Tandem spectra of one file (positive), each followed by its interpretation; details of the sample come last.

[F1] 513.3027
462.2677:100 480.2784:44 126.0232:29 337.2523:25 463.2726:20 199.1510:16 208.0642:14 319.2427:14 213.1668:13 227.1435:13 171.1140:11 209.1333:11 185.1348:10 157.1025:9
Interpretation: Low-mass fragments fit 157.1025 C12H13+. Observed at 5.9 min.

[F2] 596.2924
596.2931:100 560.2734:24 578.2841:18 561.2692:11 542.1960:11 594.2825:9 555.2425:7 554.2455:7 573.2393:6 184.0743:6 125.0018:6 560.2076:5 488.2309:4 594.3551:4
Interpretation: Mass differences fit H2O to 578.2841, 2 H2O to 560.2734. Observed at 6.1 min.

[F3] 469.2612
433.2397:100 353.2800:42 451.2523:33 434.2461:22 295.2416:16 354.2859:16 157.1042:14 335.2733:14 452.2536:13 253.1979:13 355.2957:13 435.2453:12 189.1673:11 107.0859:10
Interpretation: Mass differences fit H2O to 451.2523. Low-mass fragments fit 107.0859 C8H11+. Observed at 6.0 min.

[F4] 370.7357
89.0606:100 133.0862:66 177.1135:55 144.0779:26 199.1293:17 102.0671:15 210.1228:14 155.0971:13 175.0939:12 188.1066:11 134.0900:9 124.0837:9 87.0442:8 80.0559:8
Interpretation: Low-mass fragments fit 89.0606 C4H9O2+, 87.0442 C4H7O2+. Often a marker: 89.0606 (polyethylene glycol unit); isomers are possible. Observed at 4.7 min.

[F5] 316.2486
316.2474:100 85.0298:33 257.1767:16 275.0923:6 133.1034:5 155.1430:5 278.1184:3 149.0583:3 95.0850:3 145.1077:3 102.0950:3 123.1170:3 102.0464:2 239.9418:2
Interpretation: Mass differences fit C3H9N to 257.1767. Low-mass fragments fit 123.1170 C9H15+. Observed at 6.4 min.

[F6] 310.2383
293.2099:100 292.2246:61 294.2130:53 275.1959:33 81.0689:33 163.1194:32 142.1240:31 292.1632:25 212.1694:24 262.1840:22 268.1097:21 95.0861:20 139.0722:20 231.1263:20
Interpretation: Tentative composition C18H32NO3+. Some main peaks are unassigned, so the spectrum may be mixed. Observed at 7.4 min.

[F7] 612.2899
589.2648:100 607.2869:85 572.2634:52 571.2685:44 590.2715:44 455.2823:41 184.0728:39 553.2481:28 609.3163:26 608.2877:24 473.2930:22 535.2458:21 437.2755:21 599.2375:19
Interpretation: Unassigned. Observed at 6.0 min.

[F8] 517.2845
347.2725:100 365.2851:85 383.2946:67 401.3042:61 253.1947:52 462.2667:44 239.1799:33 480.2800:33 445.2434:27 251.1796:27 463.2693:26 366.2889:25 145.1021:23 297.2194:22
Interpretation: Low-mass fragments fit 145.1021 C11H13+. Observed at 6.1 min.

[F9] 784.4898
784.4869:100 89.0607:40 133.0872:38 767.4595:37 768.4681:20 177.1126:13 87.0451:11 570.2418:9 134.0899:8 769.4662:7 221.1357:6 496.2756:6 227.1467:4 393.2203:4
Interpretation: Low-mass fragments fit 133.0872 C6H13O3+, 89.0607 C4H9O2+, 87.0451 C4H7O2+. Often a marker: 133.0872 (polyethylene glycol unit), 89.0607 (polyethylene glycol unit); isomers are possible. Observed at 4.8 min.

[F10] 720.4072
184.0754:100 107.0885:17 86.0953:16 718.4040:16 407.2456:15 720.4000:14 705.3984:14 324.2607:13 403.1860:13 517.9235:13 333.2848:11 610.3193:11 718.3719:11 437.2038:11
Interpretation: Not annotated. Observed at 7.4 min.

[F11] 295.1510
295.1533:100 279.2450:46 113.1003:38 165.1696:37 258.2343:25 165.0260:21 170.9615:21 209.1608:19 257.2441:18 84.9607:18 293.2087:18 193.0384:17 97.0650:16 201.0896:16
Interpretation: Tentative composition C12H19N6O3+. This spectrum alone may not be enough to confirm it. Some main peaks are unassigned, so the spectrum may be mixed. Observed at 7.0 min.

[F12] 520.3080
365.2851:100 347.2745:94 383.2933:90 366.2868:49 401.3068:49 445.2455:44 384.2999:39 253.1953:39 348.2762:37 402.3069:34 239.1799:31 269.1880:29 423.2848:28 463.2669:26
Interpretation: Unknown. Observed at 6.1 min.

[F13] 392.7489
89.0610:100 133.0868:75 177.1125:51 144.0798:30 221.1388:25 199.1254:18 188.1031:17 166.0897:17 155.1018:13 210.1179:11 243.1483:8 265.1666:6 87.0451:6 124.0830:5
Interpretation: Low-mass fragments fit 133.0868 C6H13O3+, 87.0451 C4H7O2+. Often a marker: 133.0868 (polyethylene glycol unit); isomers are possible. Observed at 4.8 min.

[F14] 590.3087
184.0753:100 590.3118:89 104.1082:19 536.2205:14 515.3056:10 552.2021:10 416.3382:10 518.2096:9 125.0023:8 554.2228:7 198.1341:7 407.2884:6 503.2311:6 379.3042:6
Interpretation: Tentative composition C28H49NO10P+. Observed at 6.2 min.

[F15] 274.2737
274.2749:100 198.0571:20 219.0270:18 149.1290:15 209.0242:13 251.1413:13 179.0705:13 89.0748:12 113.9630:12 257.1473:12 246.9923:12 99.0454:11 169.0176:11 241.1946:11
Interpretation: Tentative composition C16H36NO2+. Some main peaks are unassigned, so the spectrum may be mixed. Observed at 6.8 min.

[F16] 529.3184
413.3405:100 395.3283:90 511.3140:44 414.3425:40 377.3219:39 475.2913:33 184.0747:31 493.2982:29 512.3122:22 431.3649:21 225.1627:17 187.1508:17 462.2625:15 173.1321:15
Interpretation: Mass differences fit 2 H2O to 493.2982. Observed at 6.8 min.

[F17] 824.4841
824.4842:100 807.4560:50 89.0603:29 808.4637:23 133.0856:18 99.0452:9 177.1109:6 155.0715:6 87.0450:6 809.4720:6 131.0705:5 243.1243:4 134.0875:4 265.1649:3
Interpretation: Low-mass fragments fit 155.0715 C8H11O3+, 99.0452 C5H7O2+, 89.0603 C4H9O2+, 87.0450 C4H7O2+. Often a marker: 89.0603 (polyethylene glycol unit); isomers are possible. Observed at 4.7 min.

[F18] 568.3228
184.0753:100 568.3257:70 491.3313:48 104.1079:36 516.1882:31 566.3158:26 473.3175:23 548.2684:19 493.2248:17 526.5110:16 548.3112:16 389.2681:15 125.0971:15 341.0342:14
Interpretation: Low-mass fragments fit 125.0971 C8H13O+, 104.1079 C5H14NO+. Often a marker: 104.1079 (choline); isomers are possible. Observed at 5.9 min.

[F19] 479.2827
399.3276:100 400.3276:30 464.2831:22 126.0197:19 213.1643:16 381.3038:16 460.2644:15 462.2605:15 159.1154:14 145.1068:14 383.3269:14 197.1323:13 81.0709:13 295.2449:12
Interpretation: Tentative composition C27H43O5S+. Observed at 6.5 min.
Fragment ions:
- 81.0709: C6H9+
- 197.1323: C15H17+
- 213.1643: C16H21+
- 295.2449: C22H31+ loss of C5H12O5S
- 399.3276: C27H43O2+ loss of SO3
- 460.2644: C27H40O4S+•

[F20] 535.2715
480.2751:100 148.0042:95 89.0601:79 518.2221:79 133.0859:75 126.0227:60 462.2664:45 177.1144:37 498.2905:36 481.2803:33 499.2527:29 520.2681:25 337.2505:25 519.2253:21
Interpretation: Mass differences fit 2 H2O to 499.2527. Low-mass fragments fit 89.0601 C4H9O2+. Often a marker: 89.0601 (polyethylene glycol unit); isomers are possible. Observed at 5.1 min.

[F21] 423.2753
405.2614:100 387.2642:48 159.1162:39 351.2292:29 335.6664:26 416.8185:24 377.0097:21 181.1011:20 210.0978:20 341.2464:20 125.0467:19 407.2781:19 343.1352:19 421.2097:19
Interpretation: Tentative composition C24H39O6+. A better scan would help confirm this. Some main peaks are unassigned, so the spectrum may be mixed. Observed at 5.9 min.

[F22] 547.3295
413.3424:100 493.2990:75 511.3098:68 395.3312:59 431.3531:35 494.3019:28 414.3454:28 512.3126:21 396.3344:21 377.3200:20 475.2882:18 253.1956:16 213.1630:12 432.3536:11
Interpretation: Ion C28H51O8S+, likely [M+H]+ of C28H50O8S; structure open. Observed at 6.8 min.

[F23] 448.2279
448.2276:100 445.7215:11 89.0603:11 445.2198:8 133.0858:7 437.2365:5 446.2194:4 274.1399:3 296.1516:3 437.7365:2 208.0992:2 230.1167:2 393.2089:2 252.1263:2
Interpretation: Low-mass fragments fit 89.0603 C4H9O2+. Often a marker: 89.0603 (polyethylene glycol unit); isomers are possible. Observed at 4.8 min.

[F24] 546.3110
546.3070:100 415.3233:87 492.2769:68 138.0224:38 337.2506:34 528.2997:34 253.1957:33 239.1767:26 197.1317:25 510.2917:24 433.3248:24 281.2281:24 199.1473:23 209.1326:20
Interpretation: Mass differences fit 2 H2O to 510.2917. Observed at 5.9 min.

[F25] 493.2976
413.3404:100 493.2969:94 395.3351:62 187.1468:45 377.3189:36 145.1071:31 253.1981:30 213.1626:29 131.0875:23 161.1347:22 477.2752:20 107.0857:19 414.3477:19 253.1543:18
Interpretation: Low-mass fragments fit 107.0857 C8H11+. Observed at 6.8 min.

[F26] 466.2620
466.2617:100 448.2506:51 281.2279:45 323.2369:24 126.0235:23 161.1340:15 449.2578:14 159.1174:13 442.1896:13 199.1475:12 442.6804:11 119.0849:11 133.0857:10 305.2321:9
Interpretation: Tentative composition C25H40NO5S+. Observed at 4.7 min.

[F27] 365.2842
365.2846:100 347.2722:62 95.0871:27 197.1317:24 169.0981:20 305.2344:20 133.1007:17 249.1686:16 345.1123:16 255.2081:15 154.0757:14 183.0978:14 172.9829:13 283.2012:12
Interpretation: Ion formula C26H37O+; adduct and structure open. May be an in-source fragment. Some main peaks are unassigned, so the spectrum may be mixed. Observed at 6.1 min.

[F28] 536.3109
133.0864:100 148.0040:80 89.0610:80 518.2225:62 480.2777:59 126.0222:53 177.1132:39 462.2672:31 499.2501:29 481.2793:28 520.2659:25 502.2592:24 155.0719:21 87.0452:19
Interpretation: Low-mass fragments fit 87.0452 C4H7O2+. Observed at 5.1 min.

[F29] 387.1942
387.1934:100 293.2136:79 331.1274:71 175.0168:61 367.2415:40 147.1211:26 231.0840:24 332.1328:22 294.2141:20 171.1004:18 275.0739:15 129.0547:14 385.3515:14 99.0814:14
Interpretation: Low-mass fragments fit 99.0814 C6H11O+. Observed at 7.4 min.

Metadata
Source: Mus musculus
MS platform: maXis 4G
Preparation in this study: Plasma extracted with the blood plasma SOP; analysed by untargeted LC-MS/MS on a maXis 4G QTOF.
Group: germ-free mouse
Dataset: Nobel twin study blood plasma
Keywords: blood, serum, twins, NAFLD, Cirrhosis
